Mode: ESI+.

{"spectrum": "S1", "pepmass": 756.4937, "charge_state": "1+", "moz": [57.070,67.054,69.070,71.085,73.028,81.070,83.086,85.101,95.085,97.102,109.029,109.101,111.118,123.117,127.039,132.996,137.133,182.835,184.074,186.220,191.002,191.099,193.195,204.110,211.206,229.216,246.808,247.229,249.106,285.243,313.697,384.901,495.455,634.618,662.433,719.319], "rel": [3,2,3,7,2,6,3,8,11,3,3,9,3,4,2,1,2,1,2,3,4,1,1,1,14,7,1,2,1,100,1,1,11,1,1,1], "assignment": ["","","","C5H11+","","C6H9+","","C6H13+","C7H11+","","","C8H13+","","","","","","","","","C6H7O5S+","","","","C14H27O+","C14H29O2+","","","","C17H33O3+","","","C35H59O+","","",""]}
Annotation: Probably SQDG 28:0, C37H70O12S, as [M+NH4]+. Estimated probability 0.75. Elutes at 24.4 min.

{"spectrum": "S2", "pepmass": 576.4603, "charge_state": "1+", "moz": [60.064,95.086,111.056,111.904,178.977,251.197,260.249,312.225,313.038,325.810,334.240,348.251,349.659,369.765,438.397,508.408], "rel": [2,3,3,2,2,3,3,3,3,3,8,100,3,4,3,3], "assignment": ["","","","","","","","","","","","C19H35NNaO3+","","","",""]}
Annotation: [M+Na]+ of C33H63NO5; probably NAGly 15:0/16:0, CCCCCCCCCCCCCCC(=O)OC(CCCCCCCC)CCCCCCC(=O)NCC(=O)O or a near isomer. This scan alone may not settle the call. Estimated probability 0.82. Elutes at 24.5 min.
Candidates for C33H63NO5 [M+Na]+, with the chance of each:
Topostin B-553, CCCCCCCCCCCCCC(CC(=O)NCC(=O)O)OC(=O)CCCCCCCCCCCC(C)C 0.26
NAGly 15:0/16:0, CCCCCCCCCCCCCCC(=O)OC(CCCCCCCC)CCCCCCC(=O)NCC(=O)O 0.24
CC(C)CCCCCCCCCCCC(=O)OC(CCCCCCCCCCC(C)C)CC(=O)NCC(=O)O 0.07
CC(C)CCCCCCCCCCCC(CC(=O)NCC(=O)O)OC(=O)CCCCCCCCCCC(C)C 0.05
none of these 0.38

{"spectrum": "S3", "pepmass": 576.4600, "charge_state": "1+", "moz": [51.010,53.058,64.978,69.070,69.979,102.979,109.101,191.054,216.757,269.001,298.035,334.236,347.308,348.251,349.258,453.444,513.916,530.798,534.809], "rel": [2,1,2,2,1,2,2,2,2,2,2,6,2,100,6,2,2,2,2], "assignment": ["","","","","","","","","","","","C18H33NNaO3+","","C19H35NNaO3+","","","","",""]}
Annotation: Likely formula C33H63NO5 ([M+Na]+, ion C33H63NNaO5+). Estimated probability 0.97. Elutes at 24.5 min.
Candidates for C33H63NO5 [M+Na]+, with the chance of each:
CC(C)CCCCCCCCCCCC(CC(=O)NCC(=O)O)OC(=O)CCCCCCCCCCC(C)C 0.19
2-(9-tetradecanoyloxyheptadecanoylamino)acetic acid, CCCCCCCCCCCCCC(=O)OC(CCCCCCCC)CCCCCCCC(=O)NCC(=O)O 0.09
CCCCCCCCCCCCCC(=O)OC(CCCCCCCCCCCC(C)C)CC(=O)NCC(=O)O 0.04
none of these 0.68

{"spectrum": "S4", "pepmass": 761.4484, "charge_state": "1+", "moz": [50.008,57.918,86.097,109.101,115.037,149.022,168.135,184.073,230.994,249.005,285.242,307.227,323.044,325.236,341.055,344.778,457.763,535.450,716.818], "rel": [4,5,6,5,5,11,4,19,16,14,38,11,8,100,10,5,5,72,5], "assignment": ["","","","C8H13+","C3H8NaO3+","C6H6NaO3+","","C9H12O4+•","C6H8NaO6S+","C6H10NaO7S+","C17H33O3+","C19H31O3+","C11H15O9S+","C17H34NaO4+","","","","",""]}
Annotation: Likely formula C37H70O12S ([M+Na]+, ion C37H70NaO12S+). This scan alone may not settle the call. Estimated probability 0.87. Elutes at 24.5 min.

{"spectrum": "S5", "pepmass": 761.4487, "charge_state": "1+", "moz": [96.881,108.988,109.101,115.037,159.829,178.835,184.074,186.908,191.225,217.211,230.993,233.992,237.801,249.004,285.242,307.226,323.044,325.235,328.055,333.854,341.054,393.476,401.188,401.458,413.705,535.434,588.322,662.124,666.472], "rel": [7,5,5,7,5,6,22,5,6,5,16,5,5,21,43,9,9,100,5,4,9,6,5,8,5,73,5,5,5], "assignment": ["","","C8H13+","C3H8NaO3+","","","C9H12O4+•","","","","","","","C6H10NaO7S+","C17H33O3+","","C11H15O9S+","C17H34NaO4+","","","C11H17O10S+","","","","","C31H60NaO5+","","",""]}
Annotation: A weak lead: SQDG 28:0, C37H70O12S, [M+Na]+. Estimated probability 0.51. Elutes at 24.6 min.

{"spectrum": "S6", "pepmass": 602.4759, "charge_state": "1+", "moz": [66.979,68.012,76.036,81.070,160.113,172.895,230.126,348.252,362.267,463.752,587.769], "rel": [3,3,3,3,3,3,3,19,100,3,4], "assignment": ["","","","","","","","C19H35NNaO3+","C20H37NNaO3+","",""]}
Annotation: Ion formula probably C35H65NNaO5+. Estimated probability 0.81. Elutes at 24.6 min.
Candidates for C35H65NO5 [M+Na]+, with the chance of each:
COC(=O)CNC(=O)CC(CCCCCCCCCCCC(C)C)OC(=O)CCC=CCCCCCCCC(C)C 0.12
none of these 0.88

{"spectrum": "S7", "pepmass": 756.4932, "charge_state": "1+", "moz": [57.069,67.054,69.070,71.085,81.070,83.085,85.101,95.085,97.101,105.042,109.028,109.101,111.044,111.117,123.116,127.039,137.132,139.027,184.073,191.001,193.195,211.206,229.217,242.795,247.227,258.868,285.243,375.064,378.212,488.524,495.441,573.180,574.443,581.550], "rel": [4,2,3,7,6,3,7,11,4,1,2,7,2,4,6,2,4,1,3,5,2,15,8,1,2,1,100,2,1,1,8,1,1,1], "assignment": ["","","","C5H11+","C6H9+","","C6H13+","C7H11+","C7H13+","","","C8H13+","","C8H15+","C9H15+","","","","","C6H7O5S+","","C14H27O+","C14H29O2+","","","","C17H33O3+","","","","C31H59O4+","","",""]}
Annotation: Probably SQDG 28:0, C37H70O12S, as [M+NH4]+. Estimated probability 0.87. Elutes at 24.6 min.

{"spectrum": "S8", "pepmass": 761.4485, "charge_state": "1+", "moz": [55.078,149.020,175.042,184.074,230.993,249.004,285.243,307.227,325.235,341.052,348.230,438.793,453.291,516.255,535.434,701.505], "rel": [5,13,6,26,14,13,38,12,100,6,6,6,9,5,79,6], "assignment": ["","C6H6NaO3+","C7H11O3S+","C9H12O4+•","","","C17H33O3+","C19H31O3+","C17H34NaO4+","C9H18NaO10S+","","","","","C31H60NaO5+",""]}
Annotation: A weak lead: SQDG 28:0, C37H70O12S, [M+Na]+. Estimated probability 0.52. Elutes at 24.7 min.

{"spectrum": "S9", "pepmass": 761.4488, "charge_state": "1+", "moz": [67.905,115.037,115.941,132.961,149.020,184.073,194.813,230.993,236.151,249.005,285.242,307.225,320.149,325.235,341.055,447.721,493.511,505.045,527.874,535.433,577.456], "rel": [4,6,4,4,9,21,5,13,5,22,50,13,5,100,8,5,5,5,5,79,5], "assignment": ["","C3H8NaO3+","","","C6H6NaO3+","C9H12O4+•","","","","","C17H33O3+","C17H32NaO3+","","C17H34NaO4+","C11H17O10S+","","","","","C31H60NaO5+",""]}
Annotation: A weak lead: SQDG 28:0, C37H70O12S, [M+Na]+. Estimated probability 0.52. Elutes at 24.7 min.

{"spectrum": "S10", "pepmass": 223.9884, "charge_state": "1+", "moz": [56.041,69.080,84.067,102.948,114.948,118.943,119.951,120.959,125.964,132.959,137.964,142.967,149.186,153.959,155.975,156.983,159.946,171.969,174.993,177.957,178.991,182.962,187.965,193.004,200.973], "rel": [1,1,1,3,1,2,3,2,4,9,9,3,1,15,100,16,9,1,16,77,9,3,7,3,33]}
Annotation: Likely inorganic or metal-containing ion. Estimated probability 0.80. Elutes at 24.9 min.

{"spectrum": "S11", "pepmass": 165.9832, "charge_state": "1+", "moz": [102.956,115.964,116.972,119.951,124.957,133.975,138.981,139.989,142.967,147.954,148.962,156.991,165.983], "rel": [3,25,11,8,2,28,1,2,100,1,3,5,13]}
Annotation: Likely inorganic or metal-containing ion. Estimated probability 0.80. Elutes at 24.9 min.

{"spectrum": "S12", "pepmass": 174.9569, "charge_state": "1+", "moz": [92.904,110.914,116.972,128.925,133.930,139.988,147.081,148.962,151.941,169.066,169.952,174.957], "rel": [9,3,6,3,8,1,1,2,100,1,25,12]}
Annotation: Likely inorganic or metal-containing ion. Estimated probability 0.80. Elutes at 24.9 min.

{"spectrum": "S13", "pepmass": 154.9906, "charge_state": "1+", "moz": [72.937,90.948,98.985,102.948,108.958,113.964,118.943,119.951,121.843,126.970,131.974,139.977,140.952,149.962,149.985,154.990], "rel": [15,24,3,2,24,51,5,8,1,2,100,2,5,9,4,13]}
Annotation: Likely inorganic or metal-containing ion. Estimated probability 0.80. Elutes at 25.0 min.

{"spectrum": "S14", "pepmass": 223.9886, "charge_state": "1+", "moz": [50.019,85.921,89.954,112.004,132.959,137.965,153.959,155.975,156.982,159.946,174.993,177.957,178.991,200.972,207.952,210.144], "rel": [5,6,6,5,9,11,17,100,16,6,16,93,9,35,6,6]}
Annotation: Likely inorganic or metal-containing ion. Estimated probability 0.80. Elutes at 25.0 min.

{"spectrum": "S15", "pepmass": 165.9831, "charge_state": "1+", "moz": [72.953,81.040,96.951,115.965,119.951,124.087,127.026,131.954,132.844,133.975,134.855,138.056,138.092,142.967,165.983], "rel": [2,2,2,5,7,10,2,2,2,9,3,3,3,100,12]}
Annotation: Likely inorganic or metal-containing ion. Estimated probability 0.80. Elutes at 25.0 min.

{"spectrum": "S16", "pepmass": 179.0929, "charge_state": "1+", "moz": [91.054,95.060,97.040,110.072,119.086,120.056,123.044,133.065,133.101,137.082,151.112,155.934,155.975,161.059,161.083,161.097], "rel": [1,12,2,1,2,3,1,1,4,100,2,2,1,1,3,2], "assignment": ["","C5H7N2+","","","","","","","","C6H9N4+","","","","","",""]}
Annotation: Likely formula C8H10N4O ([M+H]+, ion C8H11N4O+). Estimated probability 0.90. Elutes at 25.1 min.

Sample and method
Source given for the study: environmental samples
Instrument: Q Exactive
Preparation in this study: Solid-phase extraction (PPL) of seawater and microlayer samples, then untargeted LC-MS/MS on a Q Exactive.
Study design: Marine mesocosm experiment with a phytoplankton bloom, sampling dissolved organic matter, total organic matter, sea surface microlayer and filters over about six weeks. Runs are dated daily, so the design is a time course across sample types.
Extract: solid-phase extraction (PPL)
Setting: seaspray mesocosm
Material: total organic matter
Title: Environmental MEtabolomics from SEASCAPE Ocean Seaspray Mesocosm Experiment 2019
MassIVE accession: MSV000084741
